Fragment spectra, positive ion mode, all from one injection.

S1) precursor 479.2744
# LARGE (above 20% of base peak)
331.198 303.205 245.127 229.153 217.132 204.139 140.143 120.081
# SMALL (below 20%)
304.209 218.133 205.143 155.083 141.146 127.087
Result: Fragments with one fitting formula: 140.143 C9H18N+. Retention 6.2 min.

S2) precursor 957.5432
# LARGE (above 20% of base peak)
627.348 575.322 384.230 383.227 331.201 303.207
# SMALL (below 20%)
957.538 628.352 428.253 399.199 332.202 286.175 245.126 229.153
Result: Likely formula C51H72N8O10 ([M+H]+, ion C51H73N8O10+). Retention 6.2 min.

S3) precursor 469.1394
# LARGE (above 20% of base peak)
392.163 391.161 [C21H24N2NaO4+ (loss of CH2O2S)] 199.075
# SMALL (below 20%)
469.139 [precursor] 337.115 316.143 315.149 310.104 [C16H17NNaO4+] 291.105 238.084 [C13H13NNaO2+] 219.074 [C9H12N2NaO3+] 210.057 192.086 171.043
Result: Best ion formula, uncertain: C22H26N2NaO6S+. This ion alone may not settle the call. Retention 6.2 min.

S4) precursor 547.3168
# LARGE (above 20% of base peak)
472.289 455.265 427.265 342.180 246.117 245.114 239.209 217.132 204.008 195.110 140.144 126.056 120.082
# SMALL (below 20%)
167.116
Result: Neutral losses: C2H5NO2 to 472.289. Fragments with one fitting formula: 140.144 C9H18N+. Retention 6.2 min.

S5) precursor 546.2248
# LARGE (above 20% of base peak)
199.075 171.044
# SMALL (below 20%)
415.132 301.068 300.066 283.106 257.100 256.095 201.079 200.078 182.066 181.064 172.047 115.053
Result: Best ion formula, uncertain: C27H36N3O7S+. Retention 6.3 min.

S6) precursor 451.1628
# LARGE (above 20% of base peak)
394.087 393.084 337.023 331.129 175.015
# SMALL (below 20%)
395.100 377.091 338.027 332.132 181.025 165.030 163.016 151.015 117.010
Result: Neutral losses: C4H8 to 395.100. Tentative formulas, best first: C23H23N4O6+ 0.45. Retention 6.4 min.

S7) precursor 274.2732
# LARGE (above 20% of base peak)
274.273 [precursor] 256.262 [C16H34NO+ (loss of H2O)]
# SMALL (below 20%)
257.262 230.247 [C14H32NO+ (loss of C2H4O)] 213.238 212.240 [C14H30N+ (loss of C2H6O2)] 164.097 149.086 123.101 106.087 [C4H12NO2+] 102.092 [C5H12NO+] 88.077 [C4H10NO+] 84.963 53.018
Result: The ion is C16H36NO2+. Retention 6.4 min.
Structure candidates, most likely first: Palmitic acid, CCCCCCCCCCCCCCCC(=O)O as [M+NH4]+, p=0.26; Lauryldiethanolamine, CCCCCCCCCCCCN(CCO)CCO as [M+H]+, p=0.23; something else, p=0.51

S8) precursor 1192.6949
# LARGE (above 20% of base peak)
1192.694 [precursor] 927.502 926.497 850.527 849.526 584.326 583.323 455.262 267.206
# SMALL (below 20%)
928.506 472.241 342.180 239.214 [C14H27N2O+] 195.116 [C15H15+]
Result: Best ion formula, uncertain: C60H94N11O14+. Retention 6.4 min.

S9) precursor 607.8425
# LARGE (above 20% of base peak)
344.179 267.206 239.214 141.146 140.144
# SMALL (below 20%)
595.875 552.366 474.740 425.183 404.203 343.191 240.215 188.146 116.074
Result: Fragments with one fitting formula: 140.144 C9H18N+. Retention 6.4 min.

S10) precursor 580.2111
# LARGE (above 20% of base peak)
256.095 199.075 171.044
# SMALL (below 20%)
415.134 319.834 300.066 284.106 283.110 211.178 200.078 181.066 173.003 [C5H5N2O3S+] 172.049 171.075
Result: Best ion formula, uncertain: C30H34N3O7S+. Retention 6.4 min.

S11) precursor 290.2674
# LARGE (above 20% of base peak)
290.267 [precursor] 243.249 242.248 [C15H32NO+ (loss of CH4O2)] 88.076 [C4H10NO+]
# SMALL (below 20%)
227.818 212.937 174.095 158.994 109.138 105.069 [C8H9+] 101.097 [C6H13O+] 100.079 84.961 49.921
Result: Best ion formula, uncertain: C16H36NO3+. This scan alone may not settle the call. Retention 6.5 min.

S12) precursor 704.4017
# LARGE (above 20% of base peak)
644.008 376.184 329.219 [C15H29N4O4+] 301.226 262.122 261.122 233.127 188.140 [C8H18N3O2+] 136.075 [C8H10NO+]
# SMALL (below 20%)
377.189 302.227 279.127 197.123 [C5H17N4O4+] 154.160 [C10H20N+]
Result: Likely formula C39H53N5O7 ([M+H]+, ion C39H54N5O7+). Likely class: Carboxylic acids and derivatives. This scan alone may not settle the call. Retention 6.6 min.

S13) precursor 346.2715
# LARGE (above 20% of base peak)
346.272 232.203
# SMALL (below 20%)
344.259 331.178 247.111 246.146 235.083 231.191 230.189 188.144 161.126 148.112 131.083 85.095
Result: No confident match or formula. Retention 6.7 min.

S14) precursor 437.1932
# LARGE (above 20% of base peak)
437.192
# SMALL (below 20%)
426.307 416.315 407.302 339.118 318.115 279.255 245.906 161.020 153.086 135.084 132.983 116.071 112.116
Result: Best ion formula, uncertain: C24H30NaO6+. This ion alone may not settle the call. Retention 6.8 min.

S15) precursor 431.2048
# LARGE (above 20% of base peak)
133.065 [C9H9O+] 119.087 [C9H11+]
# SMALL (below 20%)
318.264 304.219 256.918 250.205 174.135 165.128 [C11H17O+] 156.179 140.076 135.117 [C10H15+] 135.076 134.071 105.073
Result: Best ion formula, uncertain: C24H31O7+. Retention 6.9 min.

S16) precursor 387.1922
# LARGE (above 20% of base peak)
331.130 [C15H24O6P+ (loss of C4H8)] 175.016 [C6H8O4P+]
# SMALL (below 20%)
387.191 [precursor] 332.134 275.068 [C11H16O6P+] 231.077 [C10H16O4P+] 228.047 227.046 [C10H12O4P+] 193.026 [C6H10O5P+] 181.026 176.019 147.117 101.061 83.052
Result: Best ion formula, uncertain: C19H32O6P+. Retention 6.9 min.
Structure candidates for C19H31O6P [M+H]+, most likely first: CC(C)(C)c1ccc(OP2(=O)OCC(CO)(CO)CO2)c(C(C)(C)C)c1 (in silico), p=0.18; something else, p=0.82

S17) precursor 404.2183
# LARGE (above 20% of base peak)
331.129 [C15H24O6P+ (loss of C4H11N)] 231.077 [C10H16O4P+] 175.015 [C6H8O4P+]
# SMALL (below 20%)
387.192 [C19H32O6P+ (loss of NH3)] 359.250 332.132 276.074 275.067 [C11H16O6P+] 232.082 227.047 193.025 [C6H10O5P+] 181.026 [C5H10O5P+] 176.018 147.119 [C11H15+]
Result: Best ion formula, uncertain: C19H35NO6P+. Retention 7.0 min.
Structure candidates for C19H31O6P [M+NH4]+, most likely first: CC(C)(C)c1ccc(OP2(=O)OCC(CO)(CO)CO2)c(C(C)(C)C)c1 (in silico), p=0.16; something else, p=0.84

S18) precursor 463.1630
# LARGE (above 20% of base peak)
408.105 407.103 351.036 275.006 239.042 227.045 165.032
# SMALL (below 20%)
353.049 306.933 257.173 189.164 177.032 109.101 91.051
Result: Neutral losses: C4H8 to 407.103. Retention 7.3 min.

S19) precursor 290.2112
# LARGE (above 20% of base peak)
290.210 [precursor] 272.206 248.198 246.182 235.151 234.149 [C14H20NO2+ (loss of C4H8)] 190.123 [C12H16NO+] 178.087 [C10H12NO2+]
# SMALL (below 20%)
273.205 262.213 216.140 [C14H18NO+ (loss of C4H10O)] 179.092 160.074 136.074
Result: Best ion formula, uncertain: C18H28NO2+. Retention 7.5 min.

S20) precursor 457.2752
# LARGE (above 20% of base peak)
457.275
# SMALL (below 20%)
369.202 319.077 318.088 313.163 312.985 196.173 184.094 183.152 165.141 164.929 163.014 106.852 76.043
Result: Best ion formula, uncertain: C22H42NaO8+. This ion alone may not settle the call. Retention 7.6 min.

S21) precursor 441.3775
# LARGE (above 20% of base peak)
441.376 175.119 [C6H15N4O2+] 158.091 [C6H12N3O2+]
# SMALL (below 20%)
424.353 [C24H46N3O3+ (loss of NH3)] 383.332 [C22H43N2O3+ (loss of C2H6N2)] 298.879 238.098 218.827 159.092 [C10H11N2+] 147.076 [C5H11N2O3+] 130.106 116.071 [C5H10NO2+] 115.086 [C5H11N2O+] 112.085
Result: Likely CCCCCCCCCCCCCCCCCC(=O)NC(CCCN=C(N)N)C(=O)O or a close isomer (C24H48N4O3, [M+H]+). Likely class: Carboxylic acids and derivatives. Retention 7.6 min.
Structure candidates for C24H48N4O3 [M+H]+, most likely first: CCCCCCCCCCCCCCCCCC(=O)NC(CCCN=C(N)N)C(=O)O, p=0.45; CCCCCCCCCCCCCCCCCCC(=O)NC(CCN=C(N)N)C(=O)O, p=0.03; something else, p=0.52

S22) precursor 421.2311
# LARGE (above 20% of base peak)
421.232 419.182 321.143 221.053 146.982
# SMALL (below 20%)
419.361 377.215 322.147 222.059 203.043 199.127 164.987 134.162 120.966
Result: The ion is C18H39NaO7P+. Retention 7.7 min.

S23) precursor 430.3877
# LARGE (above 20% of base peak)
430.386 [precursor] 297.277 [C19H37O2+] 174.149 [C9H20NO2+] 156.139 [C9H18NO+]
# SMALL (below 20%)
412.378 [C25H50NO3+ (loss of H2O)] 372.162 371.156 175.155 174.175 116.109 [C6H14NO+] 109.104 108.084 98.096 [C6H12N+] 96.092
Result: [M]+ of C25H52NO4; a weak lead is bis(2-hydroxyethyl)-methyl-(2-octadecanoyloxyethyl)azanium, CCCCCCCCCCCCCCCCCC(=O)OCC[N+](C)(CCO)CCO or something close to it. This scan alone may not settle the call. Retention 7.8 min.
Structure candidates, most likely first: bis(2-hydroxyethyl)-methyl-(2-octadecanoyloxyethyl)azanium, CCCCCCCCCCCCCCCCCC(=O)OCC[N+](C)(CCO)CCO as [M]+, p=0.53; 2-(2-prop-2-enoxyethoxy)ethyl octadecanoate, C=CCOCCOCCOC(=O)CCCCCCCCCCCCCCCCC as [M+NH4]+, p=0.03; 2-[2-[2-(methylamino)ethoxy]ethoxy]ethyl octadecanoate, CCCCCCCCCCCCCCCCCC(=O)OCCOCCOCCNC as [M+H]+, p=0.03; something else, p=0.41

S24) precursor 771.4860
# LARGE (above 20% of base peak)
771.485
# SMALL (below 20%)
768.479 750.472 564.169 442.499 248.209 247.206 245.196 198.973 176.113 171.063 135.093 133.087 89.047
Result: Best ion formula, uncertain: C39H72NaO13+. This ion alone may not settle the call. Retention 7.9 min.

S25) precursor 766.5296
# LARGE (above 20% of base peak)
766.531 [precursor] 749.503 [C39H73O13+ (loss of NH3)] 291.229 248.206 247.205 [C17H27O+] 198.973 [C3H3O10+] 177.111 [C8H17O4+] 165.089 133.087 [C6H13O3+] 89.062
# SMALL (below 20%)
309.191 [C14H29O7+] 209.116 [C12H17O3+] 134.086 121.065 [C8H9O+]
Result: Best ion formula, uncertain: C39H76NO13+. Retention 7.9 min.
Structure candidates for C39H72O13 [M+NH4]+, most likely first: CCCCCCCCCc1ccc(OCCOCCOCCOCCOCCOCCOCCOCCOCCOCCOCCOCCO)cc1, p=0.48; something else, p=0.52

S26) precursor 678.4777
# LARGE (above 20% of base peak)
678.478 [precursor] 661.449 [C35H65O11+ (loss of NH3)] 291.230 [C19H31O2+] 247.205 [C17H27O+] 209.117 [C12H17O3+] 177.114 [C8H17O4+] 165.091 [C10H13O2+] 147.081 [C10H11O+] 133.087 [C6H13O3+] 121.065 [C8H9O+] 89.061 [C4H9O2+]
# SMALL (below 20%)
292.233 221.139 [C10H21O5+] 191.105
Result: Likely formula C35H64O11 ([M+NH4]+, ion C35H68NO11+). This scan alone may not settle the call. Retention 7.9 min.
Structure candidates for C35H64O11 [M+NH4]+, most likely first: CCCCCCCCCc1ccc(OCCOCCOCCOCCOCCOCCOCCOCCOCCOCCO)cc1, p=0.31; CCCCCCCCCc1ccccc1OCCOCCOCCOCCOCCOCCOCCOCCOCCOCCO, p=0.07; something else, p=0.62

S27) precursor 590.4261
# LARGE (above 20% of base peak)
292.234 291.229 248.209 247.205 [C17H27O+] 165.088 163.113 [C11H15O+] 121.064 [C8H9O+] 89.060
# SMALL (below 20%)
573.404 [C31H57O9+ (loss of NH3)] 209.116 [C12H17O3+] 177.114 149.097 [C10H13O+] 147.081 [C10H11O+] 133.088
Result: Best ion formula, uncertain: C31H60NO9+. Retention 7.9 min.

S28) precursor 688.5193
# LARGE (above 20% of base peak)
685.429 503.302 177.112 [C8H17O4+] 133.087 [C6H13O3+] 89.062
# SMALL (below 20%)
685.473 504.308 221.135 [C17H17+] 178.114 175.095 [C8H15O4+] 168.104 [C9H14NO2+] 134.087 131.069 [C6H11O3+] 90.067
Result: Best ion formula, uncertain: C34H74NO12+. Retention 8.0 min.
Structure candidates for C34H70O12 [M+NH4]+, most likely first: CCCCCCCCCCCCOCCOCCOCCOCCOCCOCCOCCOCCOCCOCCOCCO, p=0.21; something else, p=0.79

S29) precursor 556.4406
# LARGE (above 20% of base peak)
371.226 [C16H35O9+] 177.113 [C8H17O4+] 133.086 [C6H13O3+] 89.061 [C4H9O2+]
# SMALL (below 20%)
372.228 328.200 [C13H30NO8+] 327.200 [C14H31O8+] 283.171 222.144 221.139 [C10H21O5+] 195.123 [C8H19O5+] 134.090 117.089 117.054 [C5H9O3+]
Result: Likely formula C28H58O9 ([M+NH4]+, ion C28H62NO9+). Likely class: Organooxygen compounds. Retention 8.0 min.
Structure candidates for C28H58O9 [M+NH4]+, most likely first: Octaethylene glycol monododecyl ether, CCCCCCCCCCCCOCCOCCOCCOCCOCCOCCOCCOCCO, p=0.46; something else, p=0.54

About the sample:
Acquired on: maxis
Preparation in this study: Untargeted reversed-phase C18 HRLC-MS/MS on a Bruker maxis instrument.
Run type: medium control
Medium: RPMI
Project: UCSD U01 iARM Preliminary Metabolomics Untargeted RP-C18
Keywords: UCSD U01
